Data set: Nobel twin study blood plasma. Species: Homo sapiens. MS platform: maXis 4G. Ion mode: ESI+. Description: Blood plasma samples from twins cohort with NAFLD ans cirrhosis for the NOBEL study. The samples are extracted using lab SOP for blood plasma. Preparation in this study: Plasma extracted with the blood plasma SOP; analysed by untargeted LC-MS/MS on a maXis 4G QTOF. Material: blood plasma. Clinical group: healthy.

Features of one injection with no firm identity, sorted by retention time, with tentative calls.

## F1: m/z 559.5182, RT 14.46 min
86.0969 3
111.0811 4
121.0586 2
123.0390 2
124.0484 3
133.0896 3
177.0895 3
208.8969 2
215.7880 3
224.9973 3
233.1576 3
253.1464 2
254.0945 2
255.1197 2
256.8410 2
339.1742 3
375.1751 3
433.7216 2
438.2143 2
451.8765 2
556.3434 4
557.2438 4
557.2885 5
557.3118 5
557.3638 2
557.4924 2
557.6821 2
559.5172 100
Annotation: Best ion formula, uncertain: C34H68N2NaO2+. Another ion of the same compound would help confirm this.

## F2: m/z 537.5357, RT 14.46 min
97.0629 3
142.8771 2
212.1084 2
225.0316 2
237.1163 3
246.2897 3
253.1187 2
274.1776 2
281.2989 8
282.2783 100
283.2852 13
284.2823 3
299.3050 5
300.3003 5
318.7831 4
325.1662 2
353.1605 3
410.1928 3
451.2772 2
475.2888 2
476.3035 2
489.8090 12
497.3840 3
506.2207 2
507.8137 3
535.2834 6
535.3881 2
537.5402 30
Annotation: Ion C34H69N2O2+, likely [M+H]+ of C34H68N2O2; structure open. A better scan would help confirm this.
Candidates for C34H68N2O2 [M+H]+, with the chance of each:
- N-[2-(hexadecanoylamino)ethyl]hexadecanamide, CCCCCCCCCCCCCCCC(=O)NCCNC(=O)CCCCCCCCCCCCCCC 0.25
- 2-hexyl-N-[2-(2-hexyldecanoylamino)ethyl]decanamide, CCCCCCCCC(CCCCCC)C(=O)NCCNC(=O)C(CCCCCC)CCCCCCCC 0.04
- something else 0.71
Peak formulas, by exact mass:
- m/z 282.2783 C18H36NO+
- m/z 299.3050 C18H39N2O+
- m/z 537.5402 precursor

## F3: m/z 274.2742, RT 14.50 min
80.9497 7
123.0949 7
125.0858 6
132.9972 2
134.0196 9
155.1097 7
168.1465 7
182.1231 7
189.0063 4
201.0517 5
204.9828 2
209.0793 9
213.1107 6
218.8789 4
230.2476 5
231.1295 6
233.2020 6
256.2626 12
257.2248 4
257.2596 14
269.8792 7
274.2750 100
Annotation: Composition C16H36NO2+; not identified further. A better scan would help confirm this.

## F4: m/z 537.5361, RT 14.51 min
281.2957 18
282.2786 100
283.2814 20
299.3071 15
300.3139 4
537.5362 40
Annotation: Tentatively N-[2-(hexadecanoylamino)ethyl]hexadecanamide, CCCCCCCCCCCCCCCC(=O)NCCNC(=O)CCCCCCCCCCCCCCC or a related isomer (C34H68N2O2, [M+H]+). Class: Fatty Acyls.
Candidates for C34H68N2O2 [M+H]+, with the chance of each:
- N-[2-(hexadecanoylamino)ethyl]hexadecanamide, CCCCCCCCCCCCCCCC(=O)NCCNC(=O)CCCCCCCCCCCCCCC 0.68
- something else 0.32
Peak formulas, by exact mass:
- m/z 282.2786 C18H36NO+
- m/z 537.5362 precursor

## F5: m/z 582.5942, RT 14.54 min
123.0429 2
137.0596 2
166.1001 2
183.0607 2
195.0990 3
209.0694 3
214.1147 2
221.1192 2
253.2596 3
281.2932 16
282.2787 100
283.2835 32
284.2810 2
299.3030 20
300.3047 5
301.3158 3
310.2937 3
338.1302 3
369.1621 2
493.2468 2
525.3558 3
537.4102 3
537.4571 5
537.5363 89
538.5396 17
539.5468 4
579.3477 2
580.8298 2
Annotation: Tentatively N-[2-(hexadecanoylamino)ethyl]octadecanamide, CCCCCCCCCCCCCCCCCC(=O)NCCNC(=O)CCCCCCCCCCCCCCC or a related isomer (C36H72N2O2, [M+NH4]+).

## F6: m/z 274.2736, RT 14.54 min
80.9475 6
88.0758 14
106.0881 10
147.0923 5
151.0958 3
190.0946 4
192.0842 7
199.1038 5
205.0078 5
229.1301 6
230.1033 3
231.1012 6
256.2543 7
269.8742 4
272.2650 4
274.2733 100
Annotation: Best ion formula, uncertain: C16H36NO2+.

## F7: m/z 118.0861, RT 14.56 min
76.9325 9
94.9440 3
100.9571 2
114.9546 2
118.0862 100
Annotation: Best ion formula, uncertain: C5H12NO2+. A better scan would help confirm this.

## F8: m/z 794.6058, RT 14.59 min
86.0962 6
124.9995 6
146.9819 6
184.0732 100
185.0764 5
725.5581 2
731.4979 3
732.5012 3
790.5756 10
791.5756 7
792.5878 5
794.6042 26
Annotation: Best ion formula, uncertain: C46H85NO7P+. Class: Glycerophospholipids.
Peak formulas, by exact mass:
- m/z 86.0962 C5H12N+
- m/z 124.9995 C2H6O4P+
- m/z 184.0732 C5H15NO4P+
- m/z 794.6042 precursor

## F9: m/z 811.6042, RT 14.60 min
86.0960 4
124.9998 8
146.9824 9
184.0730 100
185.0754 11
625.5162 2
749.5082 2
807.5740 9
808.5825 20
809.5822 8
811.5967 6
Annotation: Probably PC 38:4, C46H84NO8P, as [M+H]+. What was isolated is the M+1 isotope of that ion.

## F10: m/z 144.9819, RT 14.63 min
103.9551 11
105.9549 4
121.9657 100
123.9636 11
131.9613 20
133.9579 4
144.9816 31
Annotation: Reads as inorganic or metal-containing ion.

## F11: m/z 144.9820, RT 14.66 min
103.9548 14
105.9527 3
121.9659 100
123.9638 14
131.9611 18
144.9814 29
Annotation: Reads as inorganic or metal-containing ion.

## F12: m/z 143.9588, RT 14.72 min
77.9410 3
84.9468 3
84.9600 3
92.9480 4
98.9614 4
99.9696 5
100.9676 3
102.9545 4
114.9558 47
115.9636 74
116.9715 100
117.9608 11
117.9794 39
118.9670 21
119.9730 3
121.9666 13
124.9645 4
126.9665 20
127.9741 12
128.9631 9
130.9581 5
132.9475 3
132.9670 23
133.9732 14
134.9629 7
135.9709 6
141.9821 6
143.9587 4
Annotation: Reads as inorganic or metal-containing ion.

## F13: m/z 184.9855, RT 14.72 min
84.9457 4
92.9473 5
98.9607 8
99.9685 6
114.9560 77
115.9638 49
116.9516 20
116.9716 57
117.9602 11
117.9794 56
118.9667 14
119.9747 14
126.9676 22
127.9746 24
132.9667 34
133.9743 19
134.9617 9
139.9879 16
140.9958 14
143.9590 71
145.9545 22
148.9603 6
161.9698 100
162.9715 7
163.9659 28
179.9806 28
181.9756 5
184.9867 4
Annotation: Reads as inorganic or metal-containing ion.

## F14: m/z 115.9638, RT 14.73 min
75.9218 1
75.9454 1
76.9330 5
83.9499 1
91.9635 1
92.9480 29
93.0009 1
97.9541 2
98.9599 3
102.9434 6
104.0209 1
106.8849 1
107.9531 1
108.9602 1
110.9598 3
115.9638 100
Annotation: Reads as inorganic or metal-containing ion.

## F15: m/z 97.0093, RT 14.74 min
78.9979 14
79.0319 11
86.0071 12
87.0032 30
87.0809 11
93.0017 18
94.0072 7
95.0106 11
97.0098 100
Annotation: Best ion formula, uncertain: C2H3F2O2+. A better scan would help confirm this.

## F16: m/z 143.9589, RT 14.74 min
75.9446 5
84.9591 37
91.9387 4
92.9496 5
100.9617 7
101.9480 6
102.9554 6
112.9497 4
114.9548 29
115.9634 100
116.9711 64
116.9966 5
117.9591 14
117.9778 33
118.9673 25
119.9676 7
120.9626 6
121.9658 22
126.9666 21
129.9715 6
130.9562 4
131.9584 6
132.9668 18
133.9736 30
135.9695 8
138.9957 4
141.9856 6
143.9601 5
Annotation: Reads as inorganic or metal-containing ion.

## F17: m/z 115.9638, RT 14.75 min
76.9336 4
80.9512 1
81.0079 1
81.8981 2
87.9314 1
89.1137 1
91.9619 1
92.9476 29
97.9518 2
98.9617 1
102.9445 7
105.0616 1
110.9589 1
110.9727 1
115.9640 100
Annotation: Reads as inorganic or metal-containing ion.

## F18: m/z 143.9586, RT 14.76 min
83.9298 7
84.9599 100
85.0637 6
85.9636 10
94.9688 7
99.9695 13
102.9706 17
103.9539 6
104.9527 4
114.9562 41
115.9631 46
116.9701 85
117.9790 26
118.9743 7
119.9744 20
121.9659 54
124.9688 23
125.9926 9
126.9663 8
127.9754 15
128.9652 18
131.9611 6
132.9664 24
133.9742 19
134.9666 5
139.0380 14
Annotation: Reads as inorganic or metal-containing ion.

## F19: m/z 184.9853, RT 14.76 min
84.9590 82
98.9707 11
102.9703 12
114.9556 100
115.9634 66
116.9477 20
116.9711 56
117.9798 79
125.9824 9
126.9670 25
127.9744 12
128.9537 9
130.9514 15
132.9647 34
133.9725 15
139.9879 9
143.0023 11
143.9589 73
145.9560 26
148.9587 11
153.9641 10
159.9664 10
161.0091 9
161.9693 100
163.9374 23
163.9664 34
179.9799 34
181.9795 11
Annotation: Reads as inorganic or metal-containing ion.
